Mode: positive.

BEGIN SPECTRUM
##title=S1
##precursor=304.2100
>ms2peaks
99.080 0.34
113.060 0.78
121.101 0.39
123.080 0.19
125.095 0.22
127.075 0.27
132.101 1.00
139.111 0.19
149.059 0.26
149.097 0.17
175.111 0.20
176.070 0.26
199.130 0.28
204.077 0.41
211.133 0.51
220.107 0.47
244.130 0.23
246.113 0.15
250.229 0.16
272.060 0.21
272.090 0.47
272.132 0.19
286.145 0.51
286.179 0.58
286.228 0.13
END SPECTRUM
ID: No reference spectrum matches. Candidate ion formulas, none certain: C15H30NO5+ 0.21. Small ions: 121.101 C9H13+. tR 6.0 min.

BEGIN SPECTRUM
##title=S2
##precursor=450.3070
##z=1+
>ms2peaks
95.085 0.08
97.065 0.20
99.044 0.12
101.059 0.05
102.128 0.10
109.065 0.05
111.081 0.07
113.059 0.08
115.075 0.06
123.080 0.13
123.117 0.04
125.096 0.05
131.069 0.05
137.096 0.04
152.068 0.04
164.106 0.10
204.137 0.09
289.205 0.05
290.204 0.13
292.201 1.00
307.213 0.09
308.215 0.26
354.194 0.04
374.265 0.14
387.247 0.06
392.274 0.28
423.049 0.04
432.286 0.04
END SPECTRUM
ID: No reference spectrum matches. No confident formula. Small ions: 102.128 C6H16N+, 95.085 C7H11+. tR 6.3 min.

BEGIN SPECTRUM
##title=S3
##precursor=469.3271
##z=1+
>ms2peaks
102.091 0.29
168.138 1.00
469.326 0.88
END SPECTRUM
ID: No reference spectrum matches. Candidate ion formulas, none certain: C25H45N2O6+ 0.26. tR 6.1 min.

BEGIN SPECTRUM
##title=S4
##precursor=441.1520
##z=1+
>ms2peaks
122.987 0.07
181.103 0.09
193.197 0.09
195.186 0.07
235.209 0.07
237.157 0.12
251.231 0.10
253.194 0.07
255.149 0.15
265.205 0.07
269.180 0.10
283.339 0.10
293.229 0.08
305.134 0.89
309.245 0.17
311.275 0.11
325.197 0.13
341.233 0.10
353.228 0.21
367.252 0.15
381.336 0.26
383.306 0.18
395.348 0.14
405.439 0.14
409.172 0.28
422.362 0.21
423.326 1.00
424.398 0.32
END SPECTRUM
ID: The ion is C22H26NaO8+. A better scan would help confirm this. tR 6.4 min.

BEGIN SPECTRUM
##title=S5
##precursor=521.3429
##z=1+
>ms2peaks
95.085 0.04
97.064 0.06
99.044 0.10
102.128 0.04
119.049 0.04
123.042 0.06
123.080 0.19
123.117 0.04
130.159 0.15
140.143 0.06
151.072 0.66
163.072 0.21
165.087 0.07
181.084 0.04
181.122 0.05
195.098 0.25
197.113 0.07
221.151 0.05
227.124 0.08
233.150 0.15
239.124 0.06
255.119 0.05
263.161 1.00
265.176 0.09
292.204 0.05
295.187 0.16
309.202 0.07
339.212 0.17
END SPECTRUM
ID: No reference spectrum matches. Candidate ion formulas, none certain: C25H49N2O9+ 0.11. Small ions: 140.143 C9H18N+, 130.159 C8H20N+. tR 6.7 min.

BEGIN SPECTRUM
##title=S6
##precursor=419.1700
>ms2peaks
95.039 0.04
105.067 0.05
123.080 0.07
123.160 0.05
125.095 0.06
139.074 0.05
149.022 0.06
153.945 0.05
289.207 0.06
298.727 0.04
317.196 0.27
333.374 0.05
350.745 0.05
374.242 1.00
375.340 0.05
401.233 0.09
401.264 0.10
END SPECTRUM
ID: The ion is C22H27O8+. Another ion of the same compound would help confirm this. tR 6.4 min.

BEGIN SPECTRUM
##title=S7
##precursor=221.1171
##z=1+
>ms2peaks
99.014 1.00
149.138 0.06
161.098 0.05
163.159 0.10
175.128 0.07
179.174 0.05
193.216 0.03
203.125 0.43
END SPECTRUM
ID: The ion is C13H17O3+. A better scan would help confirm this. Some main peaks are unassigned, so the spectrum may be mixed. tR 6.5 min.

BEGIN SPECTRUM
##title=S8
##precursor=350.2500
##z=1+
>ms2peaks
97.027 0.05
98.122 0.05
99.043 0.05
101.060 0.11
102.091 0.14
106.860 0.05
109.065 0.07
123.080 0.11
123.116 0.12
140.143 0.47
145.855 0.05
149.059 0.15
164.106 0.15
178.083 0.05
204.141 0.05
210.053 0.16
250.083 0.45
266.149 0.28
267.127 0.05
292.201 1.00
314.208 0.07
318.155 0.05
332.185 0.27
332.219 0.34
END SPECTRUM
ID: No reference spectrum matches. No confident formula. Small ions: 140.143 C9H18N+, 123.116 C9H15+, 109.065 C7H9O+. tR 6.0 min.

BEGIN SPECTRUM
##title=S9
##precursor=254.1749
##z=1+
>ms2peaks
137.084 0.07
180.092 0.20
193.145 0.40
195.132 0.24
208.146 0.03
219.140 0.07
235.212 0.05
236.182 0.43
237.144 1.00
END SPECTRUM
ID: Ion formula probably C14H24NO3+. Some main peaks are unassigned, so the spectrum may be mixed. tR 6.6 min.

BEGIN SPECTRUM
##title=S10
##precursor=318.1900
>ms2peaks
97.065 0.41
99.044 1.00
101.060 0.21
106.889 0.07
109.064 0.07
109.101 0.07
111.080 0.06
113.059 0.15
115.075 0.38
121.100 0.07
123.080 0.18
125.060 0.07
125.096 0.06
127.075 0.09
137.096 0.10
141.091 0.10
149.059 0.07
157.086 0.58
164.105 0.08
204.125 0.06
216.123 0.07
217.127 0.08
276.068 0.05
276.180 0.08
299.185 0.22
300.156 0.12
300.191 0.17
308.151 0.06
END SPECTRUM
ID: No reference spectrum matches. Candidate ion formulas, none certain: C15H28NO6+ 0.39. Small ions: 109.101 C8H13+. tR 6.0 min.

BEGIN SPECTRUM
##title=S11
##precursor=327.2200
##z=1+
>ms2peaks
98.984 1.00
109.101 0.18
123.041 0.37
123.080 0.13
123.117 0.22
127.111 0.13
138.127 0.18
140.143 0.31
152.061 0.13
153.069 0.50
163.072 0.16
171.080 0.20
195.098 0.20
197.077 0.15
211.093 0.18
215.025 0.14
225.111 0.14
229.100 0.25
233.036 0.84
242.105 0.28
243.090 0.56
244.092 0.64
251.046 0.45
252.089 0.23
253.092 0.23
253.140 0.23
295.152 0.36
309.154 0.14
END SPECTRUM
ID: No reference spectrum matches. No confident formula. Small ions: 140.143 C9H18N+, 138.127 C9H16N+, 123.117 C9H15+. tR 6.4 min.

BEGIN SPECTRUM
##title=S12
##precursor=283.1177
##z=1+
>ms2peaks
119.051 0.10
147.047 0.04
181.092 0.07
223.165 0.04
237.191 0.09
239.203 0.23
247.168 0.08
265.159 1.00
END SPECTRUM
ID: Ion formula probably C14H19O6+. A better scan would help confirm this. Some main peaks are unassigned, so the spectrum may be mixed. tR 6.4 min.

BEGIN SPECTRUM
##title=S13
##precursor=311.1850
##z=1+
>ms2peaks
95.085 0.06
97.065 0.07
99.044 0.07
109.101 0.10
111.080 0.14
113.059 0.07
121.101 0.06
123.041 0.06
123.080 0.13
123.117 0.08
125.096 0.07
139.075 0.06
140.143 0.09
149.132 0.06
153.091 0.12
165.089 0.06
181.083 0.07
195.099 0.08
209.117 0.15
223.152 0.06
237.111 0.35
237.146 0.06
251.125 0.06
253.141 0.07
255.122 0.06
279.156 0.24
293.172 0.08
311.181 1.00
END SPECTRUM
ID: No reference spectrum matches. No confident formula. Losses from the precursor: C4H8 to 255.122, C6H10O5 to 149.132. Small ions: 149.132 C11H17+, 140.143 C9H18N+, 123.117 C9H15+, 121.101 C9H13+, 109.101 C8H13+, 95.085 C7H11+. tR 6.2 min.

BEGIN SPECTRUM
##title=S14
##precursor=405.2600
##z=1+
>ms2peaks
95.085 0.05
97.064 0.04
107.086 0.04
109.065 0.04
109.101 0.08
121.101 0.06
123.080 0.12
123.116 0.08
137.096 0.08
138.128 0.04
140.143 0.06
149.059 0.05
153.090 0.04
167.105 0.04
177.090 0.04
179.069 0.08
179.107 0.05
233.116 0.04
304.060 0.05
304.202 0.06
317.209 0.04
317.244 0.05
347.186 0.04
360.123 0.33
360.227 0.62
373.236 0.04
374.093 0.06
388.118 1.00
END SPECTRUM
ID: Ion formula probably C22H38NaO5+. This spectrum alone may not be enough to confirm it. tR 6.8 min.

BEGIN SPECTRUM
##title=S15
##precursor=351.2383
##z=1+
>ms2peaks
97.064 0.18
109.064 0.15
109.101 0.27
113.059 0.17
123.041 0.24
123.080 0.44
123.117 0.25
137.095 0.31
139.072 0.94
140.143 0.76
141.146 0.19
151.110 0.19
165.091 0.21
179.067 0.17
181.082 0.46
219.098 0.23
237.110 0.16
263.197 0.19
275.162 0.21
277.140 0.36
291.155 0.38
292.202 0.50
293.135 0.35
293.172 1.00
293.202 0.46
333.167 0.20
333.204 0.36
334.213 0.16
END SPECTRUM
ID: Ion formula probably C17H35O7+. This spectrum alone may not be enough to confirm it. tR 5.9 min.

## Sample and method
Source: Homo sapiens
Acquired on: LTQ Orbitrap Velos
Preparation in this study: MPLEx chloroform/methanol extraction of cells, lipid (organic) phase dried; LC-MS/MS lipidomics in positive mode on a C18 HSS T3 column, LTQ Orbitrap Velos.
Material: primary lung fibroblasts
Treatment: icMERS-CoV infection
Method: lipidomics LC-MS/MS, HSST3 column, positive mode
Time: 48 h
Dataset: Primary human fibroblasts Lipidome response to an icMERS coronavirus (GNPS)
